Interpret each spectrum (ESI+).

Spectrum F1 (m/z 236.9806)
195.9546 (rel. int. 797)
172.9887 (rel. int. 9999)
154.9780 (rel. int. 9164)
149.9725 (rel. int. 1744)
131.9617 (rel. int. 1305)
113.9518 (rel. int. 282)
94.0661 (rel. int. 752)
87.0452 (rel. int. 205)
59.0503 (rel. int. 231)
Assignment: Reads as inorganic or metal-containing ion. (p = 0.80). RT = 7.2 min

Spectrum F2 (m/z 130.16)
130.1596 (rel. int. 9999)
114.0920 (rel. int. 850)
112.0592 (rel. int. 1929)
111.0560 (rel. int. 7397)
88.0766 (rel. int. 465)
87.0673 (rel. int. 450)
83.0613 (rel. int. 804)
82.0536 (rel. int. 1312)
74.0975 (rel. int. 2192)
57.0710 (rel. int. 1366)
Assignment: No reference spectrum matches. No confident formula. RT = 5.8 min

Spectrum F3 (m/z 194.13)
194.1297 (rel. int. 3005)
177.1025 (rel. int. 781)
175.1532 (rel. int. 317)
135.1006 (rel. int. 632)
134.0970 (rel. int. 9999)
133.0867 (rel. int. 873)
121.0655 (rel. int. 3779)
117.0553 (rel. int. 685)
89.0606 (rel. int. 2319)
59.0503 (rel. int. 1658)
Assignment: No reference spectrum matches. No confident formula. By mass alone: 134.0970 C9H12N+, 121.0655 C8H9O+. RT = 4.1 min

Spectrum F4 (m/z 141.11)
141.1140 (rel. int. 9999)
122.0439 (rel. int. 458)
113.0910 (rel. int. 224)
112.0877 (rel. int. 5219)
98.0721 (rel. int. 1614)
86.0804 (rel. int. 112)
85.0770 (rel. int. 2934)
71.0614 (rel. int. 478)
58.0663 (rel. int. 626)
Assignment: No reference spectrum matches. No confident formula. RT = 3.7 min

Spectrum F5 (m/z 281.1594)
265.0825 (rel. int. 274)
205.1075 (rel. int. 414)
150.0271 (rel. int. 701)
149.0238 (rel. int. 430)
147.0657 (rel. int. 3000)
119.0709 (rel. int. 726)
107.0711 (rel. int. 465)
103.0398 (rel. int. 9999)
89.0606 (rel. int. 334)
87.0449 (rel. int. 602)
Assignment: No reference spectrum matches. No confident formula. By mass alone: 147.0657 C6H11O4+, 119.0709 C5H11O3+, 103.0398 C4H7O3+. RT = 2.8 min

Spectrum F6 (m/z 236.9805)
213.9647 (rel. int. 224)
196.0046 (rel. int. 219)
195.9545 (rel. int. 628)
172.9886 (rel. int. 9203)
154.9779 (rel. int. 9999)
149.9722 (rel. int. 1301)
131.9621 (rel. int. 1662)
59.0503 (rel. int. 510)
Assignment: Reads as inorganic or metal-containing ion. (p = 0.80). RT = 7.5 min

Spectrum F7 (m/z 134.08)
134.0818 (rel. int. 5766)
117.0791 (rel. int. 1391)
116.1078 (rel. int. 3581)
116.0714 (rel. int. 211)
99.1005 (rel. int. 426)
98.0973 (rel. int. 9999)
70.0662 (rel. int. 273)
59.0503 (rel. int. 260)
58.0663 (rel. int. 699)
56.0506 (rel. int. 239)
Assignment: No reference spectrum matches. No confident formula. RT = 6.7 min

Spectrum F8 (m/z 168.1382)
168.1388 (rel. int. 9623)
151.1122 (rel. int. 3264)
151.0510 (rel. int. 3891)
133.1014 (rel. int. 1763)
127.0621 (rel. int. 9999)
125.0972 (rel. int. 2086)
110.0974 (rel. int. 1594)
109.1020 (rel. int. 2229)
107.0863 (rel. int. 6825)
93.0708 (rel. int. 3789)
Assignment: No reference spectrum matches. No confident formula. By mass alone: 151.1122 C10H15O+, 107.0863 C8H11+, 93.0708 C7H9+. RT = 6.4 min

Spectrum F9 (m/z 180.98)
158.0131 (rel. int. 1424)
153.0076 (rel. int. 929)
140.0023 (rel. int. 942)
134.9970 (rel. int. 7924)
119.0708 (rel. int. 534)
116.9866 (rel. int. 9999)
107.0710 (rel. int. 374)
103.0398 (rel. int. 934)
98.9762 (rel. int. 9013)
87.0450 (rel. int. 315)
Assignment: Reads as calcium adduct ion (CaC4H3N3O3+). (p = 0.65). RT = 7.7 min

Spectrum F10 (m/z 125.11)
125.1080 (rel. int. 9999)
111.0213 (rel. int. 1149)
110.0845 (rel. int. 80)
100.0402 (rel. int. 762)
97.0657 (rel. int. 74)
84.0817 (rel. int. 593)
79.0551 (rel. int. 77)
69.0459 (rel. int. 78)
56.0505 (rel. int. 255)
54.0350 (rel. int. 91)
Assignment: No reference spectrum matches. No confident formula. By mass alone: 79.0551 C6H7+. RT = 6.3 min

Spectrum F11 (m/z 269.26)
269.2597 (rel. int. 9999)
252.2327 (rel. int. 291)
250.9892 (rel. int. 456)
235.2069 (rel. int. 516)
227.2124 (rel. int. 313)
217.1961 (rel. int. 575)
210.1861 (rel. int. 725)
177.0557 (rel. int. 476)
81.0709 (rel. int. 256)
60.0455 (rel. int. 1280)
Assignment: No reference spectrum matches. No confident formula. RT = 6.1 min

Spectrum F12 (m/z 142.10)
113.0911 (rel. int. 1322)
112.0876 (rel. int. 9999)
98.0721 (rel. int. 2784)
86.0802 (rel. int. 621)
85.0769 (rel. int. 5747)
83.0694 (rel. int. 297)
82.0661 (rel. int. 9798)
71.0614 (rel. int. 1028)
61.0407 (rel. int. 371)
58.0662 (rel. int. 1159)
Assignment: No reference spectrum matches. No confident formula. By mass alone: 112.0876 C5H10N3+, 98.0721 C4H8N3+, 85.0769 C4H9N2+. RT = 3.2 min

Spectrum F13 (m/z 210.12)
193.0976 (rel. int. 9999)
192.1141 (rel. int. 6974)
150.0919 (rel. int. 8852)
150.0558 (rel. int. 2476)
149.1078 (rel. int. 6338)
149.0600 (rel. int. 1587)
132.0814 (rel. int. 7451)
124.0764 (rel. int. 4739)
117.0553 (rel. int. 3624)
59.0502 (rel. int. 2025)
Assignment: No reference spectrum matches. No confident formula. By mass alone: 149.1078 C9H13N2+. RT = 3.0 min

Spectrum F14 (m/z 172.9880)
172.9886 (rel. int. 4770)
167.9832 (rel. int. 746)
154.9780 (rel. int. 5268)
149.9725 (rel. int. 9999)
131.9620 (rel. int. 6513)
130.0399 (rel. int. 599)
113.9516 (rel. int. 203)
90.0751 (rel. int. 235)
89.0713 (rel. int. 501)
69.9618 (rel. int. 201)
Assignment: Reads as inorganic or metal-containing ion. (p = 0.80). RT = 9.1 min

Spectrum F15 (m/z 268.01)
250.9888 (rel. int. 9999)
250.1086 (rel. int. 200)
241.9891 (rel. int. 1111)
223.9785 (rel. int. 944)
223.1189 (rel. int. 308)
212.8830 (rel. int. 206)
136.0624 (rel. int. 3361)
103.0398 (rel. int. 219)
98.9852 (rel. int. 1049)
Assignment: Reads as inorganic or metal-containing ion. (p = 0.80). RT = 5.2 min

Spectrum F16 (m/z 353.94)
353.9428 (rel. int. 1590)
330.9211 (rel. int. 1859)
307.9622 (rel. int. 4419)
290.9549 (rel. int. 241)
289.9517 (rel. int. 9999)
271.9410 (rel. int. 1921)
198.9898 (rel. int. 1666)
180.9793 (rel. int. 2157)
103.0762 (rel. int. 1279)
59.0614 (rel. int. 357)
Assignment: Reads as inorganic or metal-containing ion. (p = 0.80). RT = 9.0 min

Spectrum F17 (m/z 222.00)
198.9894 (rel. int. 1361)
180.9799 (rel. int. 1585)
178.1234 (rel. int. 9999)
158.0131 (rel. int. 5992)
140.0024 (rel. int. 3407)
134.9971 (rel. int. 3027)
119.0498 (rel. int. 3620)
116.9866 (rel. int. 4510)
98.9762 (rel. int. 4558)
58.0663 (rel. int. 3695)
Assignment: Reads as metal adduct ion. (p = 0.60). RT = 7.5 min

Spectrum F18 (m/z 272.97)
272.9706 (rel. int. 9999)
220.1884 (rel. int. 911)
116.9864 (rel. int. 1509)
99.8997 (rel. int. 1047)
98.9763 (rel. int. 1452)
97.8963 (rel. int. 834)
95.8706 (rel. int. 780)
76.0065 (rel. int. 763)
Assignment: Reads as inorganic or metal-containing ion. (p = 0.65). RT = 8.6 min

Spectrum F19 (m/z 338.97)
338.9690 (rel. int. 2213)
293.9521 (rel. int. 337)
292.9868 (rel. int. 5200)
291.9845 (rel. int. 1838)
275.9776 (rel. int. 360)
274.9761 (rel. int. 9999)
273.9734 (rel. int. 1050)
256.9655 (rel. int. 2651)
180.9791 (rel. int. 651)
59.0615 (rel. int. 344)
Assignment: Reads as inorganic or metal-containing ion. (p = 0.80). RT = 9.0 min

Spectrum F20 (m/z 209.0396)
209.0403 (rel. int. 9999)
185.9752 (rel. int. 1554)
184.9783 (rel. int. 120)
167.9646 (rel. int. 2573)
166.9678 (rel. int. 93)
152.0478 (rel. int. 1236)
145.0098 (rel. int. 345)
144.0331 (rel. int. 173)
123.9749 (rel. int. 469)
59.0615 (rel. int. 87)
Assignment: Reads as inorganic or metal-containing ion. (p = 0.65). RT = 7.7 min

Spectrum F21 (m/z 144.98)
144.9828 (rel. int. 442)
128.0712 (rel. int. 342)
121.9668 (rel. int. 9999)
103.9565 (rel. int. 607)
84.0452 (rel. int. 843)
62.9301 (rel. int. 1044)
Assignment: Reads as inorganic or metal-containing ion. (p = 0.65). RT = 4.8 min

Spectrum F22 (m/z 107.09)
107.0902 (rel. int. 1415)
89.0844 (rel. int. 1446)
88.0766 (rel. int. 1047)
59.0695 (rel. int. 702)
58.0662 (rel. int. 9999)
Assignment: Ion C4H12NO2+, likely [M+H]+ of C4H11NO2; structure open. The selected precursor is its M+1 isotope peak. (p = 0.74). RT = 6.1 min

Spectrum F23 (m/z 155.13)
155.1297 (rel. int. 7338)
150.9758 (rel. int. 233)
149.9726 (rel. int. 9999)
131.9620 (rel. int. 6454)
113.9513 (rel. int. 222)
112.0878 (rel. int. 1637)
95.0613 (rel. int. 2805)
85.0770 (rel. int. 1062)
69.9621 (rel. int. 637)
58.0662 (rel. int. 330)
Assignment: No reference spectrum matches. No confident formula. By mass alone: 112.0878 C5H10N3+, 95.0613 C5H7N2+. RT = 6.9 min

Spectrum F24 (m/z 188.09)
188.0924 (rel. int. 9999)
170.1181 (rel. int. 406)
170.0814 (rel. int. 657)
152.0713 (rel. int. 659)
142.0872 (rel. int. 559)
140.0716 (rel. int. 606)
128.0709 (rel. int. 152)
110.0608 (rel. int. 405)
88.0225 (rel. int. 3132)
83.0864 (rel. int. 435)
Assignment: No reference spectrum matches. No confident formula. RT = 5.2 min

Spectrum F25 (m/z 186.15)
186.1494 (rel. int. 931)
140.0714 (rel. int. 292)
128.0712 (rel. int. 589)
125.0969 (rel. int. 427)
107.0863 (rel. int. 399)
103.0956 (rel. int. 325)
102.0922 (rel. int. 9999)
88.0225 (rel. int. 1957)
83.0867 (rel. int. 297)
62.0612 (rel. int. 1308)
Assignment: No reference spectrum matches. No confident formula. By mass alone: 128.0712 C6H10NO2+, 102.0922 C5H12NO+. RT = 6.5 min

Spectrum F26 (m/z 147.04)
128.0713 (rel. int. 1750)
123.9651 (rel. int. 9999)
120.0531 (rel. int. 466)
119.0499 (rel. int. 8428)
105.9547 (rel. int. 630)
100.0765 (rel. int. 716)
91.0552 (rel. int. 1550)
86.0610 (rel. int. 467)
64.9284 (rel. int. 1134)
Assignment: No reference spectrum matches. No confident formula. RT = 5.4 min

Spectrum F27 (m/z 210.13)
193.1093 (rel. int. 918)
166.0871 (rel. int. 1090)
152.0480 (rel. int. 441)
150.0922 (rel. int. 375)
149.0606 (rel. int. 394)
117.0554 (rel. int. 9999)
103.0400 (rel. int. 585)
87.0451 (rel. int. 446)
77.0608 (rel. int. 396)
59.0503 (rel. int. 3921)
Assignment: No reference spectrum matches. No confident formula. RT = 5.3 min

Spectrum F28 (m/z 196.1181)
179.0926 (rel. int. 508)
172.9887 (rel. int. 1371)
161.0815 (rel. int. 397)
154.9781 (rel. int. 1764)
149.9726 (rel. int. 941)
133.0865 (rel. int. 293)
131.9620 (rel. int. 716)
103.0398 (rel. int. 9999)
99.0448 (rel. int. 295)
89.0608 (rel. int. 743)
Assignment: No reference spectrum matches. No confident formula. RT = 6.8 min

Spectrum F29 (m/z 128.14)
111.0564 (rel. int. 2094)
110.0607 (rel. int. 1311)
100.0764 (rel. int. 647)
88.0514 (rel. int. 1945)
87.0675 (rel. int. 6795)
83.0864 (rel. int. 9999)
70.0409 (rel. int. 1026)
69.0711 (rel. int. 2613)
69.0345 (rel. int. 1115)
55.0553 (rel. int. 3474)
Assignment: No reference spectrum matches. No confident formula. RT = 6.3 min

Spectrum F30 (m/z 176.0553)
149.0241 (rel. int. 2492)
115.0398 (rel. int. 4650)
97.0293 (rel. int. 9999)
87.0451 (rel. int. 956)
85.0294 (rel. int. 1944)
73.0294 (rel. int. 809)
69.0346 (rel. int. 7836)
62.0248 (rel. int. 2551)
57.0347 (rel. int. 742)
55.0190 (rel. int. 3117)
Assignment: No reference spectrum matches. No confident formula. By mass alone: 115.0398 C5H7O3+, 97.0293 C5H5O2+. RT = 5.7 min

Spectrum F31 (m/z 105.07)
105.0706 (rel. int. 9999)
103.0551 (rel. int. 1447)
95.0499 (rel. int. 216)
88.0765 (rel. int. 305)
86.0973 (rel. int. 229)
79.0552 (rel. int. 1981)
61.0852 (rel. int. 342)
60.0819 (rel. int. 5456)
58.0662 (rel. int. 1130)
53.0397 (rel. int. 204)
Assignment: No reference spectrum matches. No confident formula. By mass alone: 103.0551 C8H7+. RT = 6.6 min

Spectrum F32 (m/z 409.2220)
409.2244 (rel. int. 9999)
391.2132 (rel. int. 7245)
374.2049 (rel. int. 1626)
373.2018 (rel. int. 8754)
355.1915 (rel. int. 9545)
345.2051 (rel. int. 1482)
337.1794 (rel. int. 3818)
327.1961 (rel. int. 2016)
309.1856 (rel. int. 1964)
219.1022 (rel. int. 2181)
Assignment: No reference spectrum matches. No confident formula. RT = 4.2 min

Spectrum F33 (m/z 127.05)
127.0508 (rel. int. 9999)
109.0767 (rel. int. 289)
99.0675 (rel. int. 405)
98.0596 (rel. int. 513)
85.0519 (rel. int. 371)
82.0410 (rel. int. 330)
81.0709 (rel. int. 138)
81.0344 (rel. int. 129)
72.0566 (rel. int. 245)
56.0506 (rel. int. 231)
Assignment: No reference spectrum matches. No confident formula. By mass alone: 81.0344 C5H5O+. RT = 6.0 min

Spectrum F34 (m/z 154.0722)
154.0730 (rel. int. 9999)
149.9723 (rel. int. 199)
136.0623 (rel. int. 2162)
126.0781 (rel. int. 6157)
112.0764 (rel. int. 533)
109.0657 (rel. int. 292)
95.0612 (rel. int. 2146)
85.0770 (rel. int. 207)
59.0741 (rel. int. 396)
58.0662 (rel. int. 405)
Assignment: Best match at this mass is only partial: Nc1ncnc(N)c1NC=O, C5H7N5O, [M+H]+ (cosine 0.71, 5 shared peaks). No confident formula. By mass alone: 136.0623 C5H6N5+. RT = 6.1 min

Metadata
Species: Avena barbata
Instrument: Q Exactive
Preparation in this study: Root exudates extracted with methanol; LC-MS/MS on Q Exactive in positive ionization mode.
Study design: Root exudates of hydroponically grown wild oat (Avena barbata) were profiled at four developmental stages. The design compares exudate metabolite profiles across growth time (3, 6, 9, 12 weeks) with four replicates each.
Setting: hydroponic culture
Extract: methanol
Method: positive mode, MS/MS, Q Exactive
Material: root exudate
Time: 12 weeks
Study: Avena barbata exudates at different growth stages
Keywords: Plant exudates, LCMS, Avena
